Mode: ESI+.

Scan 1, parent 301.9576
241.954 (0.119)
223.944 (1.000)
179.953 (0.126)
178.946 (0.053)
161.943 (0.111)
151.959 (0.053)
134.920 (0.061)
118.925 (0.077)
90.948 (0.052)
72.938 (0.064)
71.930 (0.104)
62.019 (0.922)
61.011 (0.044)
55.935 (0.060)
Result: Reads as inorganic or metal-containing ion. RT = 1.9 min

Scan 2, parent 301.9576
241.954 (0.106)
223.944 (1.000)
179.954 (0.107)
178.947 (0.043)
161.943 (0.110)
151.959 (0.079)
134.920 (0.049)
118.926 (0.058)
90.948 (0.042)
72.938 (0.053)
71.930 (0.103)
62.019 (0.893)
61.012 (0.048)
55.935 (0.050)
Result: Reads as inorganic or metal-containing ion. RT = 1.8 min

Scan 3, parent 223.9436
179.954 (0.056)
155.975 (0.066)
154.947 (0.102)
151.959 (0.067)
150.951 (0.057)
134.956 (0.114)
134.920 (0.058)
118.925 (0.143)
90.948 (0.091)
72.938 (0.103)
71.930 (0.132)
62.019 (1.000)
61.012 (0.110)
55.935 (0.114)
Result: Reads as inorganic or metal-containing ion. RT = 1.9 min

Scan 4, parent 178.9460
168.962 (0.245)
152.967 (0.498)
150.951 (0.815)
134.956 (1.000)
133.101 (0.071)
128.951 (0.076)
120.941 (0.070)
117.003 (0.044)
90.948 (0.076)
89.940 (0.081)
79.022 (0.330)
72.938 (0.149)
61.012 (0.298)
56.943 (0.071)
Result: Reads as inorganic or metal-containing ion. RT = 1.8 min

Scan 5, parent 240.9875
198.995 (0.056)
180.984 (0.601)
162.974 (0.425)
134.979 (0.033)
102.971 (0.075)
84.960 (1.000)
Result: Reads as inorganic or metal-containing ion. RT = 1.9 min

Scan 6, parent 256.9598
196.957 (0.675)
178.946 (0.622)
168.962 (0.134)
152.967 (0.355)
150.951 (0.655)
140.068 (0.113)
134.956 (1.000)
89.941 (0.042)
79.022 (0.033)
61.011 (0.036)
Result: Reads as inorganic or metal-containing ion. RT = 1.8 min

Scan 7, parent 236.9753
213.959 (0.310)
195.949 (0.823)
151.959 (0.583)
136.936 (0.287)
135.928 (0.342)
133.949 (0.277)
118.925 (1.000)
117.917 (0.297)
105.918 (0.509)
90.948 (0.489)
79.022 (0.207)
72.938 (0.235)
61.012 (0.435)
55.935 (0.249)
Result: Reads as inorganic or metal-containing ion. RT = 1.9 min

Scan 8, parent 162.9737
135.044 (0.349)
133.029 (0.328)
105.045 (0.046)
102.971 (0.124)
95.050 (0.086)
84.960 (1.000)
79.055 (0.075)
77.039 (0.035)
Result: Probably not a sample metabolite as such: calcium adduct ion, CaC3H7O3S+. RT = 1.9 min

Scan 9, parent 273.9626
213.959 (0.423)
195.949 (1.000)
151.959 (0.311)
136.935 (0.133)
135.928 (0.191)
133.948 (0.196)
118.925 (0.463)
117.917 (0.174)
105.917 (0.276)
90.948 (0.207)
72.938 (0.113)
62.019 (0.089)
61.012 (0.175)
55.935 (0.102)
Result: Reads as inorganic or metal-containing ion. RT = 1.8 min

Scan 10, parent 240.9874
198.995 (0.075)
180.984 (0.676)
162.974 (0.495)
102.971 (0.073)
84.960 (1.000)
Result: Reads as inorganic or metal-containing ion. RT = 1.8 min

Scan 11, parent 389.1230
389.123 (0.089) (C20H21O8+ precursor)
353.101 (0.034)
311.089 (0.046)
293.081 (0.083) (C18H13O4+ loss of C2H8O4)
231.066 (0.089) (C13H11O4+ loss of C7H10O4)
207.066 (0.084) (C11H11O4+ loss of C9H10O4)
189.055 (0.045) (C11H9O3+)
161.060 (0.082) (C10H9O2+)
137.060 (0.073) (C8H9O2+)
123.044 (0.318) (C7H7O2+)
105.034 (0.621) (C7H5O+)
103.039 (0.271) (C4H7O3+)
91.055 (1.000) (C7H7+)
85.029 (0.198) (C4H5O2+)
Result: C20H21O8+; most likely C20H20O8 as [M+H]+. No structure assigned. RT = 1.9 min

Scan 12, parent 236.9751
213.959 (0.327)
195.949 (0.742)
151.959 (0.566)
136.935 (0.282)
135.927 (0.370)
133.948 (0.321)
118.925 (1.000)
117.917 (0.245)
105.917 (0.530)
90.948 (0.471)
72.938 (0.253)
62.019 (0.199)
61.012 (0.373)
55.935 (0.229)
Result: Reads as inorganic or metal-containing ion. RT = 1.8 min

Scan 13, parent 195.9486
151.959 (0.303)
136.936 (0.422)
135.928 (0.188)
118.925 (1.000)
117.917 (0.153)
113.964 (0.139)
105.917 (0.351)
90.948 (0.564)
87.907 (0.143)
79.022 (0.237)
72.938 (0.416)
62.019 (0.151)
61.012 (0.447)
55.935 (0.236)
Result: Reads as inorganic or metal-containing ion. RT = 1.8 min

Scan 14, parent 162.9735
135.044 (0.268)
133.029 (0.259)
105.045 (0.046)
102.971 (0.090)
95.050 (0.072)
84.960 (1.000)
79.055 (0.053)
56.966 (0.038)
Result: Probably not a sample metabolite as such: calcium adduct ion, CaC3H7O3S+. RT = 1.9 min

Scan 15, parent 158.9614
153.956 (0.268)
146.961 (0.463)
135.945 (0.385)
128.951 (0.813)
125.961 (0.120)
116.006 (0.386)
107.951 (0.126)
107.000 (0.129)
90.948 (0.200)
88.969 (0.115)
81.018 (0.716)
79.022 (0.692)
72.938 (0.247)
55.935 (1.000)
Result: Reads as inorganic or metal-containing ion. RT = 1.8 min

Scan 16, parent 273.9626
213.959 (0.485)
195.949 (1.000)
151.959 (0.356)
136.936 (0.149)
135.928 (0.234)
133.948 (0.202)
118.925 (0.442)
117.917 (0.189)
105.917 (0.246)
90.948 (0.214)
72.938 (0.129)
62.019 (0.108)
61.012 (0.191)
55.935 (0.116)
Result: Reads as inorganic or metal-containing ion. RT = 1.9 min

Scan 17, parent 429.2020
429.202 (1.000) (C23H29N2O6+ precursor)
411.192 (0.085) (C23H27N2O5+ loss of H2O)
382.165 (0.046) (C22H24NO5+ loss of CH5NO)
377.897 (0.014)
377.848 (0.034)
377.806 (0.021)
369.178 (0.018)
366.158 (0.017)
365.150 (0.013) (C21H21N2O4+ loss of C2H8O2)
355.163 (0.018)
327.172 (0.011) (C19H23N2O3+ loss of C4H6O3)
231.113 (0.020) (C13H15N2O2+ loss of C10H14O4)
226.105 (0.013)
204.102 (0.271) (C12H14NO2+)
Result: Ion formula probably C23H29N2O6+. RT = 1.9 min

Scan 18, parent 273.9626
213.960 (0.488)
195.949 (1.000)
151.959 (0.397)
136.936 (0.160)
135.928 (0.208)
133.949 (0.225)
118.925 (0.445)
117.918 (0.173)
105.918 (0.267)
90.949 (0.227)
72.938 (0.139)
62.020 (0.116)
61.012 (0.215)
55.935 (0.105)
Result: Reads as inorganic or metal-containing ion. RT = 1.9 min

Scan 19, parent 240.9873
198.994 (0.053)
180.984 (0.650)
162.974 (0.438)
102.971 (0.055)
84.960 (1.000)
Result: Reads as inorganic or metal-containing ion. RT = 1.9 min

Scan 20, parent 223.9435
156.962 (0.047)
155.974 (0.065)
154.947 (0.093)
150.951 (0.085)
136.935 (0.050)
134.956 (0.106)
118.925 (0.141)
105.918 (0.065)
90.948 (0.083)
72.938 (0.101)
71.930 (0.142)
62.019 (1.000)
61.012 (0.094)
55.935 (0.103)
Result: Reads as inorganic or metal-containing ion. RT = 1.8 min

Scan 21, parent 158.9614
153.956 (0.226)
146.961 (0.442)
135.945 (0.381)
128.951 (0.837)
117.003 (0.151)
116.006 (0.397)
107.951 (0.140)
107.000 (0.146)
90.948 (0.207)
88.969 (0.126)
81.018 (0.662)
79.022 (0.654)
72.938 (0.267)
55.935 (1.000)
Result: Reads as inorganic or metal-containing ion. RT = 1.9 min

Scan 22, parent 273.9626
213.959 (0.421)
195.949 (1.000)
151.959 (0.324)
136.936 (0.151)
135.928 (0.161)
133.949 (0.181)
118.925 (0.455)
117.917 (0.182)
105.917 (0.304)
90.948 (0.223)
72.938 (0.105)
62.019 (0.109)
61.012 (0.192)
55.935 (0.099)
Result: Reads as inorganic or metal-containing ion. RT = 1.9 min

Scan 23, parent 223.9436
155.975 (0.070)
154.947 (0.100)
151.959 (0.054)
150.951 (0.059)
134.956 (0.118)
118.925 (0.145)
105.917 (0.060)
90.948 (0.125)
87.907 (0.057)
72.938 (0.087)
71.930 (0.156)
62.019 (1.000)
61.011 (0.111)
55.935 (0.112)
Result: Reads as inorganic or metal-containing ion. RT = 1.9 min

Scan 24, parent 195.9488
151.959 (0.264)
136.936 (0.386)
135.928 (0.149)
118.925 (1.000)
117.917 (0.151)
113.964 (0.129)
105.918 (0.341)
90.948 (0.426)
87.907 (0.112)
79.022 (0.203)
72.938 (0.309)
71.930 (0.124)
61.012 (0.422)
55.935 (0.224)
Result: Reads as inorganic or metal-containing ion. RT = 1.9 min

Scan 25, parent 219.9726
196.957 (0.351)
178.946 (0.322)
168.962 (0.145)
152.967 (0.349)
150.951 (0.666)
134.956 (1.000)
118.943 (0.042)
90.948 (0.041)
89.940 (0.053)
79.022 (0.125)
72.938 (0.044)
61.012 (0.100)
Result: Reads as inorganic or metal-containing ion. RT = 1.9 min

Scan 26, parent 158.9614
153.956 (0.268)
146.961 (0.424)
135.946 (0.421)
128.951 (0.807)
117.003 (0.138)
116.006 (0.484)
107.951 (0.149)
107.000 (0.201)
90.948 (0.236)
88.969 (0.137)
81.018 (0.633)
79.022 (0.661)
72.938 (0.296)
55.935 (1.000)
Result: Reads as inorganic or metal-containing ion. RT = 1.9 min

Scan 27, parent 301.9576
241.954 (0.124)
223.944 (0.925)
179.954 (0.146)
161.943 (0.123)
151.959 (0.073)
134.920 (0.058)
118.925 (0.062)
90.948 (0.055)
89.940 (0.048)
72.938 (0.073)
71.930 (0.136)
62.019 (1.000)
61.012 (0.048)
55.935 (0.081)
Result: Reads as inorganic or metal-containing ion. RT = 1.9 min

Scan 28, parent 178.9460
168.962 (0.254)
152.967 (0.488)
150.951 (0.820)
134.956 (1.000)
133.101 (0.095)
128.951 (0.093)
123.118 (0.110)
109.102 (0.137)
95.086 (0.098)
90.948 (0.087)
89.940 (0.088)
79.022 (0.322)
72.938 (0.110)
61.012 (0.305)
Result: Reads as inorganic or metal-containing ion. RT = 1.8 min

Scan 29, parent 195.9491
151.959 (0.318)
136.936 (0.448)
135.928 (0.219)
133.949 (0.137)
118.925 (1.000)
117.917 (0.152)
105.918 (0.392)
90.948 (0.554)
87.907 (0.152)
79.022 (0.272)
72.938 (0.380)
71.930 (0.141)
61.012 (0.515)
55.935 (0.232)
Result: Reads as inorganic or metal-containing ion. RT = 1.9 min

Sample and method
Sample origin: Nuxia coriacea
MS platform: Q Exactive
Method: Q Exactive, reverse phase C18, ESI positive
Extract: ethyl acetate (100%)
Material: leaves
Project: sdiv ecometabolomics toydataset
